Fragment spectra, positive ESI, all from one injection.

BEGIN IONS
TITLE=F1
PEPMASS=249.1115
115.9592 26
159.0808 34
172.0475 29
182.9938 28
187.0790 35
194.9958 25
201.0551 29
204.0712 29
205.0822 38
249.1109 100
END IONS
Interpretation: Best ion formula, uncertain: C14H17O4+. A better scan would help confirm this. Some main peaks are unassigned, so the spectrum may be mixed. Retention time: 2.5 min.

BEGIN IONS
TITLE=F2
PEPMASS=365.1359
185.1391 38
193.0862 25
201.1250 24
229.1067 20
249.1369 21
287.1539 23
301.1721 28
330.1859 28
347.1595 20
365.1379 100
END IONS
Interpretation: Ion formula C20H22NaO5+; adduct and structure open. This ion alone may not settle the call. Some main peaks are unassigned, so the spectrum may be mixed. Retention time: 2.4 min.

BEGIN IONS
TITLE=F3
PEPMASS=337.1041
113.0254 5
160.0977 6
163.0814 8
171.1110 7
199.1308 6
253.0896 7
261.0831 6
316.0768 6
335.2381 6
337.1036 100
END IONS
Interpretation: Best ion formula, uncertain: C15H22KO6+. This ion alone may not settle the call. Retention time: 2.5 min.

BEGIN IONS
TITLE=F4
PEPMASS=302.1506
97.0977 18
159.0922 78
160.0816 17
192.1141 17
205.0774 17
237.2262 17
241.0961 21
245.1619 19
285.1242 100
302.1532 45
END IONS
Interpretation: [M+H]+ of C16H19N3O3; a weak lead is trp-pro, NC(Cc1c[nH]c2ccccc12)C(=O)N1CCCC1C(=O)O or something close to it. Retention time: 2.5 min.
Annotated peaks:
- 159.0922 C10H11N2+
- 205.0774 C14H9N2+ loss of C2H11NO3
- 241.0961 C14H13N2O2+ loss of C2H7NO
- 285.1242 C16H17N2O3+ loss of NH3
Candidates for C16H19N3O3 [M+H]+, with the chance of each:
- 54% trp-pro, NC(Cc1c[nH]c2ccccc12)C(=O)N1CCCC1C(=O)O
- 46% something else

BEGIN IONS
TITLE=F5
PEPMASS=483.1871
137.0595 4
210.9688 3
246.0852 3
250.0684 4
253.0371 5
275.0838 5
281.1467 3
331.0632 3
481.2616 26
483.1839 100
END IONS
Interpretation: Best ion formula, uncertain: C21H32NaO11+. This ion alone may not settle the call. Retention time: 2.5 min.

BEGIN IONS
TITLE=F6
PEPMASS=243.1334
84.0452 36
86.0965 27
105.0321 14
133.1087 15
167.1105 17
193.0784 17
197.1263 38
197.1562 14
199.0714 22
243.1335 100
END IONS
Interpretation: Ion C11H19N2O4+, likely [M+H]+ of C11H18N2O4; structure open. Retention time: 2.3 min.

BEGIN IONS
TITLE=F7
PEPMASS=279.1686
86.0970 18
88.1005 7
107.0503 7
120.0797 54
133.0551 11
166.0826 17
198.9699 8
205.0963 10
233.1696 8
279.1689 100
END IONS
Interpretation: Ion C15H23N2O3+, likely [M+H]+ of C15H22N2O3; structure open. Class: Carboxylic acids and derivatives. Retention time: 2.5 min.
Annotated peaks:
- 86.0970 C5H12N+
- 107.0503 C7H7O+
- 120.0797 C8H10N+
- 205.0963 C11H13N2O2+ loss of C4H10O
- 279.1689 precursor
Candidates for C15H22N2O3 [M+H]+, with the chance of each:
- 18% H-Leu-Phe-OH, CC(C)CC(N)C(=O)NC(Cc1ccccc1)C(=O)O
- 6% H-Ile-Phe, CCC(C)C(N)C(=O)NC(Cc1ccccc1)C(=O)O
- 76% something else

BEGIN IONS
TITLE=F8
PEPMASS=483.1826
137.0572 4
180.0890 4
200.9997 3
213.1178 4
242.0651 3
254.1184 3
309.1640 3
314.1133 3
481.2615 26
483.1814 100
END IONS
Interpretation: Ion formula C21H32NaO11+; adduct and structure open. This ion alone may not settle the call. Retention time: 2.4 min.

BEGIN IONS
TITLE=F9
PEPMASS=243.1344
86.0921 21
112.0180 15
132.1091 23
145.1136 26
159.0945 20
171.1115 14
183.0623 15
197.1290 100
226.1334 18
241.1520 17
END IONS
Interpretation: Losses from the precursor: CH2O2 to 197.1290. Formula candidates: C11H19N2O4+ 0.36. Retention time: 2.3 min.

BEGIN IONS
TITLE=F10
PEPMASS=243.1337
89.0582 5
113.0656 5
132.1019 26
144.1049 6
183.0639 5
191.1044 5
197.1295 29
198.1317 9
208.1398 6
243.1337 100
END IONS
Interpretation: Ion C11H19N2O4+, likely [M+H]+ of C11H18N2O4; structure open. Class: Carboxylic acids and derivatives. Retention time: 2.4 min.
Annotated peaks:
- 132.1019 C6H14NO2+
- 183.0639 C9H11O4+ loss of C2H8N2
- 197.1295 C10H17N2O2+ loss of CH2O2
- 243.1337 precursor
Candidates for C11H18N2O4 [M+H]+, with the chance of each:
- 37% Pyroglutamylleucine, CC(C)CC(NC(=O)C1CCC(=O)N1)C(=O)O
- 10% PyroglutamylIsoleucine, CCC(C)C(NC(=O)C1CCC(=O)N1)C(=O)O
- 6% 2-[(5-oxopyrrolidine-2-carbonyl)amino]hexanoic acid, CCCCC(NC(=O)C1CCC(=O)N1)C(=O)O
- 3% CCC(C)C(NC(=O)C1CNC(=O)C1)C(=O)O
- 44% something else

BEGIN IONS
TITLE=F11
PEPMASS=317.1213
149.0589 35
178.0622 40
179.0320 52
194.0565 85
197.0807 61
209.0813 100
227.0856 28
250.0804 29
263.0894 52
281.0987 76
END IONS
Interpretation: Ion formula C14H21O8+; adduct and structure open. A better scan would help confirm this. Retention time: 2.3 min.

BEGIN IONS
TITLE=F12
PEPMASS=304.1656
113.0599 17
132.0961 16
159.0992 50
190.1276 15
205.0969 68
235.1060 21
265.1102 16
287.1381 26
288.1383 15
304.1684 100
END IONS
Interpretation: Losses from the precursor: NH3 to 287.1381. Formula candidates: C16H22N3O3+ 0.89. If right, neutral C16H21N3O3, [M+H]+. Assuming C16H22N3O3+: fragments: 287.1381 C16H19N2O3+, 235.1060 C12H15N2O3+, 205.0969 C11H13N2O2+, 113.0599 C6H9O2+. Retention time: 2.3 min.

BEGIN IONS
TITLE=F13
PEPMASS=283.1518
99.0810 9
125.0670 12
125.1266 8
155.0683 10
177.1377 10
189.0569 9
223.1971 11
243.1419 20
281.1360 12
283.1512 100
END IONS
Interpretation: Best ion formula, uncertain: C15H23O5+. A better scan would help confirm this. Retention time: 2.4 min.

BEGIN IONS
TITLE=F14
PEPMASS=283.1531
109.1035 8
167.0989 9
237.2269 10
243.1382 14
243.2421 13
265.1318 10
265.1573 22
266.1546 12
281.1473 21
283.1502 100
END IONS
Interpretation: Unassigned. Retention time: 2.4 min.

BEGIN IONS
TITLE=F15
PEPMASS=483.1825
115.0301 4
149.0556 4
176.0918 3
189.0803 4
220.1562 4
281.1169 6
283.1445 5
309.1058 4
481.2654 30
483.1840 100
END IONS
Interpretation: Ion formula C21H32NaO11+; adduct and structure open. This ion alone may not settle the call. Retention time: 2.5 min.

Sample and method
Species: Homo sapiens
Instrument: maXis
Preparation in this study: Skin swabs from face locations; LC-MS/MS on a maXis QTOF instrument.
Run details: material: facial skin swab; treatment: no cleanser (washout, water only); time: end of washout, week 4
Study: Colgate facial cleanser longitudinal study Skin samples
